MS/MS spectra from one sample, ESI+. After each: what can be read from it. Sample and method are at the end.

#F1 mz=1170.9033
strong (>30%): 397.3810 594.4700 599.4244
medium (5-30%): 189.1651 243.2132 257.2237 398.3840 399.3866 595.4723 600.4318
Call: Tentative composition C70H124NO12+. Another ion of the same compound would help confirm this. Much of the strong signal is not assigned to this ion. Eluted at 8.3 min.

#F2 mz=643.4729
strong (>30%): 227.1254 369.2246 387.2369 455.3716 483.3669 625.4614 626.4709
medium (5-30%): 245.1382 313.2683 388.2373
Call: Tentative composition C36H67O9+. Eluted at 8.3 min.
Fragment ions: m/z 625.4614 C36H65O8+ loss of H2O; m/z 483.3669 C28H51O6+; m/z 455.3716 C27H51O5+; m/z 387.2369 C20H35O7+; m/z 369.2246 C20H33O6+; m/z 313.2683 C19H37O3+; m/z 245.1382 C12H21O5+; m/z 227.1254 C12H19O4+

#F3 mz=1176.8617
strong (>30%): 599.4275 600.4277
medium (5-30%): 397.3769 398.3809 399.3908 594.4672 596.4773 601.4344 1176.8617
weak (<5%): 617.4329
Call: Tentative composition C70H120NaO12+. What was isolated is the M+1 isotope of that ion. Eluted at 8.4 min.

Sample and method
Organism or sample type: Homo sapiens
MS platform: maXis
Material: skin swab
Dataset: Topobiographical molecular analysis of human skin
